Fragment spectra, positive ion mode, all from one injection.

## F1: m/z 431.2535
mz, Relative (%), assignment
86.0986, 17, 
142.1225, 24, C8H16NO+
146.0590, 17, C9H8NO+
183.1173, 11, C14H15+
187.1484, 35, C14H19+
188.0726, 43, C11H10NO2+
197.1324, 11, C15H17+
199.1113, 12, C14H15O+
217.1181, 100, C9H17N2O4+
218.1242, 12, 
229.0992, 10, 
231.1005, 12, C14H15O3+
257.1121, 11, 
318.1624, 17, C13H24N3O6+
-> Likely formula C19H34N4O7 ([M+H]+, ion C19H35N4O7+). Class: Polypeptides. This scan alone may not settle the call. RT 1.7 min.

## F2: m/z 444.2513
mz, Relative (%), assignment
70.0676, 11, 
140.0727, 16, 
167.0800, 7, 
184.1067, 31, C8H14N3O2+
185.0886, 12, 
185.1628, 13, 
202.1184, 8, C8H16N3O3+
212.1024, 25, C9H14N3O3+
213.0889, 11, 
215.1376, 49, 
216.1445, 13, C8H18N5O2+
230.1132, 100, C9H16N3O4+
244.1280, 37, C10H18N3O4+
264.1302, 9, C8H18N5O5+
-> Likely formula C19H33N5O7 ([M+H]+, ion C19H34N5O7+). RT 1.8 min.
Candidates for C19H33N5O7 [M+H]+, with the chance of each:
  CC(C)C(NC(=O)C1CCCN1C(=O)C(NC(=O)C(N)CCC(N)=O)C(C)O)C(=O)O (in silico) (14%)
  CC(C)C(NC(=O)C1CCCN1C(=O)C(CCC(N)=O)NC(=O)C(N)C(C)O)C(=O)O (in silico) (3%)
  not listed (83%)

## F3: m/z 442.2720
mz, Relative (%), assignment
70.0670, 4, C4H8N+
130.0496, 3, 
133.0627, 4, 
140.0696, 5, C7H10NO2+
167.0800, 6, 
173.1314, 5, C13H17+
185.1687, 14, 
202.1173, 5, C8H16N3O3+
212.1051, 6, 
213.0892, 27, 
215.1331, 5, 
227.1046, 4, 
230.1140, 100, C9H16N3O4+
244.1307, 20, C10H18N3O4+
-> Likely formula C20H35N5O6 ([M+H]+, ion C20H36N5O6+). RT 1.8 min.
Candidates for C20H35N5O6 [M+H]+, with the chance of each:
  CCC(C)C(N)C(=O)NC(C(=O)N1CCCC1C(=O)NC(CC(N)=O)C(=O)O)C(C)C (in silico) (6%)
  CC(C)CC(N)C(=O)NC(C(=O)N1CCCC1C(=O)NC(CC(N)=O)C(=O)O)C(C)C (in silico) (4%)
  not listed (90%)

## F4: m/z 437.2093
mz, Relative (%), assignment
70.0656, 15, C4H8N+
86.0943, 9, 
126.0899, 9, 
129.0992, 10, 
136.0774, 47, C8H10NO+
146.0613, 12, C9H8NO+
165.0513, 12, C4H9N2O5+
200.1415, 12, 
203.1015, 100, C8H15N2O4+
207.1157, 28, C16H15+
217.1422, 10, 
229.1569, 14, 
230.1324, 10, 
263.0841, 11, 
-> Likely formula C20H28N4O7 ([M+H]+, ion C20H29N4O7+). This scan alone may not settle the call. RT 1.8 min.
Candidates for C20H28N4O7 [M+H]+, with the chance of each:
  CC(NC(=O)C(N)Cc1ccc(O)cc1)C(=O)N1CCCC1C(=O)NC(CO)C(=O)O (in silico) (7%)
  CC(N)C(=O)NC(Cc1ccc(O)cc1)C(=O)N1CCCC1C(=O)NC(CO)C(=O)O (in silico) (5%)
  not listed (88%)

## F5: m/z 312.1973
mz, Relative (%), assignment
70.0709, 14, 
98.0625, 9, 
110.0749, 17, 
116.0748, 13, 
153.1391, 7, 
169.0547, 7, 
169.1346, 10, 
170.1265, 8, 
179.0857, 8, C14H11+
192.0818, 9, 
197.1257, 7, 
213.1254, 100, C15H17O+ loss of C5H9NO
214.1248, 17, C14H16NO+ loss of C6H10O
215.1378, 7, 
-> Tentative composition C20H26NO2+. RT 1.9 min.

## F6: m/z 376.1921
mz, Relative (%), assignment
70.0674, 13, 
84.0429, 10, C4H6NO+
125.0727, 18, C6H9N2O+
153.1052, 37, 
154.1028, 11, 
155.0804, 27, C7H11N2O2+
181.0903, 14, C7H17O3S+
218.1075, 11, 
229.1536, 73, C11H21N2O3+
239.1383, 59, C12H19N2O3+
294.1798, 16, C15H24N3O3+ loss of CH6O2S
312.1909, 100, C15H26N3O4+ loss of CH4OS
313.1850, 25, 
314.1958, 17, 
-> Tentative composition C16H30N3O5S+. This spectrum alone may not be enough to confirm it. RT 1.9 min.

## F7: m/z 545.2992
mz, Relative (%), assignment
119.0803, 12, 
147.0797, 10, C10H11O+
195.0823, 12, 
213.0922, 10, 
215.1397, 64, C10H19N2O3+
229.1181, 9, 
230.1143, 100, C9H16N3O4+
231.1152, 15, 
244.1198, 16, 
298.1798, 11, C19H24NO2+
314.1310, 9, 
316.1936, 10, 
331.1606, 20, 
332.1425, 27, 
-> Tentative composition C23H41N6O9+. This scan alone may not settle the call. RT 1.9 min.
Candidates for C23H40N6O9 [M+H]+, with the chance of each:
  CC(C)C(NC(=O)C1CCCN1C(=O)C(NC(=O)C(CCC(N)=O)NC(=O)C(N)C(C)O)C(C)O)C(=O)O (in silico) (10%)
  not listed (90%)

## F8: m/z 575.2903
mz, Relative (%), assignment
120.0845, 38, 
198.1288, 14, C14H16N+
199.1276, 15, 
217.1277, 73, C8H17N4O3+
218.1343, 20, 
226.1153, 26, C5H16N5O5+
234.1092, 13, C8H16N3O5+
244.1317, 15, 
245.1281, 51, C14H17N2O2+
314.1422, 16, 
331.1591, 80, 
428.2080, 100, 
429.2136, 38, 
575.2839, 22, C27H39N6O8+ (precursor)
-> [M+H]+ of C27H38N6O8; a weak lead is NC(=O)CCC(NC(=O)C1CCCN1C(=O)C1CCCN1C(=O)C(N)Cc1ccccc1)C(=O)NC(CO)C(=O)O or something close to it. This scan alone may not settle the call. RT 2.0 min.
Candidates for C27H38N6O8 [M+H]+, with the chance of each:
  NC(=O)CCC(NC(=O)C1CCCN1C(=O)C1CCCN1C(=O)C(N)Cc1ccccc1)C(=O)NC(CO)C(=O)O (51%)
  not listed (49%)

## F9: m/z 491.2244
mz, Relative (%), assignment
157.0601, 7, C6H9N2O3+
171.0775, 13, C7H11N2O3+
182.0464, 72, 
183.0478, 8, 
217.1341, 15, C13H17N2O+
221.0531, 6, 
229.1557, 100, C11H21N2O3+
230.1534, 11, C15H20NO+
244.1281, 20, C10H18N3O4+
246.0377, 8, 
263.0741, 8, 
341.1850, 12, 
342.1855, 5, 
427.2160, 6, C19H31N4O7+ loss of CH4OS
-> Tentative composition C20H35N4O8S+. RT 2.0 min.

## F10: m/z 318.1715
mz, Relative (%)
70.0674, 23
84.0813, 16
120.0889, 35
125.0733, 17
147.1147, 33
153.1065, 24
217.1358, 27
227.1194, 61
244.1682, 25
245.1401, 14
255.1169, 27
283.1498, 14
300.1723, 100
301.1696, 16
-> Tentative composition C18H24NO4+. This scan alone may not settle the call. Much of the strong signal is not assigned to this ion. RT 2.1 min.

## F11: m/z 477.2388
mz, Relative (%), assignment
86.0963, 16, C5H12N+
101.0708, 17, C4H9N2O+
150.0556, 21, C8H8NO2+
151.0630, 49, 
157.0999, 26, C12H13+
168.0695, 15, C5H14NO3S+
185.0894, 11, 
186.0966, 12, C9H16NOS+
214.0517, 33, 
229.1559, 100, C11H21N2O3+
230.1572, 18, 
237.1228, 25, C12H17N2O3+
249.0918, 35, 
378.1314, 27, C14H24N3O7S+ loss of C6H13N
-> Likely formula C20H36N4O7S ([M+H]+, ion C20H37N4O7S+). Class: Polypeptides. This scan alone may not settle the call. RT 2.1 min.
Candidates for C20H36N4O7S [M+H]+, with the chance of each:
  CCC(C)C(NC(=O)C1CCCN1C(=O)C(CCS(C)=O)NC(=O)C(N)C(C)O)C(=O)O (in silico) (7%)
  CC(C)CC(NC(=O)C1CCCN1C(=O)C(CCS(C)=O)NC(=O)C(N)C(C)O)C(=O)O (in silico) (3%)
  not listed (90%)

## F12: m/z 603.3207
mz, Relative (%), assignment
70.0658, 5, C4H8N+
136.0740, 6, 
147.0779, 12, C5H11N2O3+
169.1351, 14, C9H17N2O+
197.1315, 20, C15H17+
215.1410, 5, 
227.1042, 12, 
233.1307, 12, 
244.1311, 100, 
245.1324, 7, 
261.1210, 6, 
360.1909, 7, 
407.1878, 15, 
603.3165, 5, C29H43N6O8+ (precursor)
-> Likely CC(C)C(N)C(=O)N1CCCC1C(=O)NC(Cc1ccc(O)cc1)C(=O)N1CCCC1C(=O)NC(CCC(N)=O)C(=O)O or a close isomer (C29H42N6O8, [M+H]+). Class: Polypeptides. This scan alone may not settle the call. RT 2.1 min.
Candidates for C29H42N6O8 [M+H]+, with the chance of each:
  CC(C)C(N)C(=O)N1CCCC1C(=O)NC(Cc1ccc(O)cc1)C(=O)N1CCCC1C(=O)NC(CCC(N)=O)C(=O)O (73%)
  not listed (27%)

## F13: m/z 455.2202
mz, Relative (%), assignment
87.1027, 17, 
102.0535, 8, 
133.0616, 9, C4H9N2O3+
148.0634, 11, 
169.1346, 9, C9H17N2O+
181.1084, 12, 
183.1510, 9, C10H19N2O+
187.0749, 8, C12H11O2+
190.0999, 10, 
211.1482, 17, C16H19+
215.1418, 100, C15H19O+
245.1127, 38, C10H17N2O5+
278.3096, 13, 
340.1860, 9, C16H26N3O5+
-> Likely formula C20H30N4O8 ([M+H]+, ion C20H31N4O8+). This scan alone may not settle the call. RT 2.1 min.
Candidates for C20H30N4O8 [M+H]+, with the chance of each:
  CC(C)C(NC(=O)C1CCCN1C(=O)C(CCC(=O)O)NC(=O)C1CCC(=O)N1)C(=O)O (in silico) (13%)
  not listed (87%)

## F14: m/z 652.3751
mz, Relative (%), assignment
181.0991, 11, 
183.1502, 8, C10H19N2O+
208.1115, 11, C15H14N+
217.1190, 33, 
226.1193, 9, C10H16N3O3+
276.1723, 9, 
314.1726, 100, 
315.1754, 16, 
321.1921, 7, 
322.1796, 17, 
339.2018, 22, 
340.2050, 6, 
427.2520, 11, 
634.3579, 14, C30H48N7O8+ loss of H2O
-> Likely formula C30H49N7O9 ([M+H]+, ion C30H50N7O9+). Class: Polypeptides. RT 2.1 min.
Candidates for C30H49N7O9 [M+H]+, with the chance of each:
  CC(C)CC(NC(=O)C1CCCN1C(=O)C(N)CCC(N)=O)C(=O)N1CCCC1C(=O)N1CCCC1C(=O)NC(C(=O)O)C(C)O (in silico) (13%)
  not listed (87%)

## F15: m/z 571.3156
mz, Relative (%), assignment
120.0799, 5, C8H10N+
197.1280, 13, C10H17N2O2+
213.0854, 18, 
215.1388, 63, C10H19N2O3+
217.1331, 7, C13H17N2O+
227.0995, 9, C5H15N4O6+
230.1152, 100, 
231.1216, 19, 
243.1375, 35, 
314.1777, 9, 
331.1583, 6, 
404.1338, 6, 
428.2188, 11, 
439.2694, 6, 
-> Likely formula C25H42N6O9 ([M+H]+, ion C25H43N6O9+). This scan alone may not settle the call. RT 2.2 min.
Candidates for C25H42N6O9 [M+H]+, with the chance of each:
  CCC(C)C(NC(=O)C(N)CCC(=O)O)C(=O)NC(C(=O)N1CCCC1C(=O)NC(CC(N)=O)C(=O)O)C(C)C (13%)
  not listed (87%)

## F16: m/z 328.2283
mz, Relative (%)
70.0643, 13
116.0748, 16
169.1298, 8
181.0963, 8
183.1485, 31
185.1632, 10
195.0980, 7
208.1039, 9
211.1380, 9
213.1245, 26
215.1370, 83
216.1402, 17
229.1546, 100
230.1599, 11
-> Tentative composition C21H30NO2+. This spectrum alone may not be enough to confirm it. Much of the strong signal is not assigned to this ion. RT 2.2 min.

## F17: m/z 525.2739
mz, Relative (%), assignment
116.0705, 3, 
130.0546, 5, 
147.0776, 14, C5H11N2O3+
211.1417, 3, 
226.1231, 4, 
227.1045, 12, 
244.1304, 100, 
245.1342, 18, 
254.1444, 4, 
523.2073, 5, 
-> Likely formula C23H36N6O8 ([M+H]+, ion C23H37N6O8+). This scan alone may not settle the call. RT 2.2 min.

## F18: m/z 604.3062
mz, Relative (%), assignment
136.0768, 39, C8H10NO+
169.1363, 57, 
197.1288, 49, C10H17N2O2+
227.1028, 63, C10H15N2O4+
229.1157, 18, 
233.1310, 43, 
244.1277, 22, 
245.1211, 20, 
261.1231, 100, C14H17N2O3+
262.1310, 18, 
326.1723, 75, 
360.1973, 47, 
441.2349, 30, 
489.2339, 40, C24H33N4O7+
-> [M+H]+ of C29H41N5O9; a weak lead is beta-casochemotide-1, CC(C)C(NC(=O)C1CCCN1C(=O)C(N)Cc1ccc(O)cc1)C(=O)NC(CCC(=O)O)C(=O)N1CCCC1C(=O)O or something close to it. Class: Polypeptides. This scan alone may not settle the call. RT 2.3 min.
Candidates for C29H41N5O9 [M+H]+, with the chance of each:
  beta-casochemotide-1, CC(C)C(NC(=O)C1CCCN1C(=O)C(N)Cc1ccc(O)cc1)C(=O)NC(CCC(=O)O)C(=O)N1CCCC1C(=O)O (37%)
  not listed (63%)

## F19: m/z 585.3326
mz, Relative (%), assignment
183.1485, 22, C10H19N2O+
184.1535, 21, C8H18N5+
198.1205, 23, 
211.1450, 55, C11H19N2O2+
226.1217, 96, C15H16NO+
229.1216, 44, 
247.1320, 26, 
339.2049, 31, 
344.1777, 47, 
355.1633, 59, C15H23N4O6+
357.1793, 37, C15H25N4O6+
455.2027, 40, C21H31N2O9+
472.2341, 100, C21H34N3O9+
473.2390, 48, 
-> Likely formula C26H44N6O9 ([M+H]+, ion C26H45N6O9+). This scan alone may not settle the call. RT 2.3 min.

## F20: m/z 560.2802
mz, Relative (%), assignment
120.0831, 5, 
141.1029, 10, C7H13N2O+
169.0977, 25, C8H13N2O2+
170.1006, 3, 
217.1345, 7, C13H17N2O+
245.1157, 100, 
246.1188, 8, 
316.1678, 6, 
392.1804, 6, 
560.2754, 4, C27H38N5O8+ (precursor)
-> Likely CC(N)C(=O)N1CCCC1C(=O)NC(Cc1ccccc1)C(=O)N1CCCC1C(=O)NC(CCC(=O)O)C(=O)O or a close isomer (C27H37N5O8, [M+H]+). RT 2.4 min.
Candidates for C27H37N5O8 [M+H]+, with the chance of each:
  CC(N)C(=O)N1CCCC1C(=O)NC(Cc1ccccc1)C(=O)N1CCCC1C(=O)NC(CCC(=O)O)C(=O)O (76%)
  not listed (24%)

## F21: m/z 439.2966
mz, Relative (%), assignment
86.0972, 19, C5H12N+
155.1173, 15, C8H15N2O+
181.0615, 13, C8H9N2O3+
183.1505, 100, C10H19N2O+
185.0801, 10, 
190.1435, 10, C9H20NO3+
203.1099, 9, 
211.1457, 82, 
212.1516, 14, 
213.1259, 98, 
229.1541, 77, C11H21N2O3+
230.1572, 19, 
266.1633, 10, 
326.2081, 68, 
-> Likely formula C22H38N4O5 ([M+H]+, ion C22H39N4O5+). This scan alone may not settle the call. RT 2.4 min.
Candidates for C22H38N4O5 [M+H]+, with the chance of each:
  CCC(C)C(N)C(=O)N1CCCC1C(=O)NC(CC(C)C)C(=O)N1CCCC1C(=O)O (in silico) (6%)
  CC(C)CC(N)C(=O)N1CCCC1C(=O)NC(CC(C)C)C(=O)N1CCCC1C(=O)O (in silico) (5%)
  CCC(C)C(NC(=O)C1CCCN1C(=O)C(N)CC(C)C)C(=O)N1CCCC1C(=O)O (in silico) (3%)
  not listed (86%)

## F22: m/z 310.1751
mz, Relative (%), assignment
70.0666, 29, C4H8N+
84.0800, 14, C5H10N+
120.0821, 31, C8H10N+
129.1024, 10, C6H13N2O+
130.0891, 9, 
147.1139, 21, C6H15N2O2+
209.1310, 9, 
217.1359, 47, C13H17N2O+ loss of C2H7NO3
218.1334, 8, 
226.1544, 15, C11H20N3O2+ loss of C4H4O2
227.1406, 8, C11H19N2O3+ loss of C4H5NO
244.1651, 100, C11H22N3O3+ loss of C4H2O
245.1659, 21, 
300.1753, 10, 
-> Tentative composition C15H24N3O4+. This spectrum alone may not be enough to confirm it. RT 2.4 min.
Candidates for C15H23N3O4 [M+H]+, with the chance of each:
  Pro-Pro-Pro, O=C(O)C1CCCN1C(=O)C1CCCN1C(=O)C1CCCN1 (41%)
  not listed (59%)

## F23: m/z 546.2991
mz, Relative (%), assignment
70.0656, 11, C4H8N+
116.0725, 8, 
136.0755, 8, C8H10NO+
143.1149, 8, 
215.1392, 8, C10H19N2O3+
229.1501, 12, 
233.1303, 100, 
234.1340, 12, 
245.1121, 6, C10H17N2O5+
261.1262, 60, 
266.1011, 6, 
279.1403, 20, C19H19O2+
298.1298, 6, 
376.1909, 9, 
-> Likely formula C27H39N5O7 ([M+H]+, ion C27H40N5O7+). This scan alone may not settle the call. RT 2.4 min.
Candidates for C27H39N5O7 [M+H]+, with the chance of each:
  CC(N)C(=O)NC(C(=O)N1CCCC1C(=O)NC(Cc1ccc(O)cc1)C(=O)N1CCCC1C(=O)O)C(C)C (45%)
  not listed (55%)

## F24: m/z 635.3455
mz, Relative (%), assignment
70.0672, 10, 
209.0903, 7, 
217.1179, 60, 
226.1158, 8, C5H16N5O5+
243.1260, 8, C13H15N4O+
244.1306, 16, 
263.1462, 7, 
267.1104, 14, 
278.1497, 7, C14H20N3O3+
295.1141, 8, 
296.1621, 21, 
314.1722, 100, 
315.1713, 26, 
341.1826, 38, 
-> Tentative composition C30H47N6O9+. This scan alone may not settle the call. RT 2.4 min.

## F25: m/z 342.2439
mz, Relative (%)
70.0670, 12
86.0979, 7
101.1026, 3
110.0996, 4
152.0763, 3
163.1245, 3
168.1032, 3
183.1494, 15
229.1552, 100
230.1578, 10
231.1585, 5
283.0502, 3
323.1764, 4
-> Tentative composition C22H32NO2+. This scan alone may not settle the call. Much of the strong signal is not assigned to this ion. RT 2.4 min.

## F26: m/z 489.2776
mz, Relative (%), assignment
116.0708, 16, C5H10NO2+
136.0777, 28, 
183.1485, 44, C10H19N2O+
184.1484, 8, 
211.1435, 90, C11H19N2O2+
212.1451, 8, 
217.1345, 12, C13H17N2O+
233.1302, 100, 
245.1277, 25, C14H17N2O2+
261.1237, 65, C14H17N2O3+
263.1419, 17, 
279.1370, 57, 
280.1327, 8, C18H18NO2+
376.1829, 10, C19H26N3O5+
-> Tentative composition C25H37N4O6+. This scan alone may not settle the call. RT 2.5 min.
Candidates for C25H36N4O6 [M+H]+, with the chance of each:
  CC(C)CC(N)C(=O)N1CCCC1C(=O)NC(Cc1ccc(O)cc1)C(=O)N1CCCC1C(=O)O (21%)
  CCC(C)C(N)C(=O)N1CCCC1C(=O)NC(Cc1ccc(O)cc1)C(=O)N1CCCC1C(=O)O (in silico) (3%)
  not listed (76%)

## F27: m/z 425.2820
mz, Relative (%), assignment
86.0959, 8, C5H12N+
116.0703, 14, C5H10NO2+
169.1339, 42, C9H17N2O+
183.1499, 81, C10H19N2O+
184.1427, 6, C9H18N3O+
185.1651, 11, C10H21N2O+
197.1297, 42, C10H17N2O2+
211.1444, 100, C11H19N2O2+
212.1478, 6, 
215.1407, 28, 
216.1387, 6, C14H18NO+
310.2136, 6, C16H28N3O3+
312.1945, 13, 
314.7081, 6, 
-> Likely formula C21H36N4O5 ([M+H]+, ion C21H37N4O5+). This scan alone may not settle the call. RT 2.5 min.
Candidates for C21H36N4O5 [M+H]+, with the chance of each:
  CC(C)CC(N)C(=O)N1CCCC1C(=O)NC(C(=O)N1CCCC1C(=O)O)C(C)C (in silico) (12%)
  CCC(C)C(N)C(=O)N1CCCC1C(=O)NC(C(=O)N1CCCC1C(=O)O)C(C)C (in silico) (4%)
  not listed (84%)

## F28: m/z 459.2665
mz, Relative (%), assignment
70.0668, 12, C4H8N+
98.0627, 7, 
157.0966, 7, C7H13N2O2+
166.0887, 6, 
169.1355, 20, C9H17N2O+
170.1340, 6, 
197.1329, 18, C15H17+
198.1310, 5, 
225.1705, 5, C11H21N4O+
229.1546, 24, C11H21N2O3+
263.1396, 100, C14H19N2O3+
264.1467, 14, 
360.1930, 68, C19H26N3O4+ loss of C5H9NO
361.1933, 17, C23H25N2O2+ loss of CH10N2O3
-> Tentative composition C24H35N4O5+. This scan alone may not settle the call. RT 2.5 min.
Candidates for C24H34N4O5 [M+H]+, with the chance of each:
  CC(C)C(N)C(=O)N1CCCC1C(=O)N1CCCC1C(=O)NC(Cc1ccccc1)C(=O)O (in silico) (8%)
  CC(C)C(NC(=O)C1CCCN1)C(=O)N1CCCC1C(=O)NC(Cc1ccccc1)C(=O)O (in silico) (4%)
  CC(C)C(N)C(=O)N1CCCC1C(=O)NC(Cc1ccccc1)C(=O)N1CCCC1C(=O)O (in silico) (3%)
  not listed (85%)

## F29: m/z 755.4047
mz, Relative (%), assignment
167.0844, 8, C13H11+
184.1045, 10, 
195.0743, 6, 
212.1037, 63, C9H14N3O3+
213.1063, 9, 
226.1223, 7, C15H16NO+
229.1557, 100, C11H21N2O3+
230.1540, 10, C15H20NO+
309.1430, 7, 
316.1577, 7, 
343.1992, 5, 
440.2512, 53, 
441.2558, 11, 
472.2390, 6, 
-> Likely formula C33H54N8O12 ([M+H]+, ion C33H55N8O12+). RT 2.6 min.

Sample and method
Species: Pseudomonas aeruginosa
Acquired on: microTOF LC
Strain: PA14
Genotype: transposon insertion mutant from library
Extract: ethyl acetate/methanol
Data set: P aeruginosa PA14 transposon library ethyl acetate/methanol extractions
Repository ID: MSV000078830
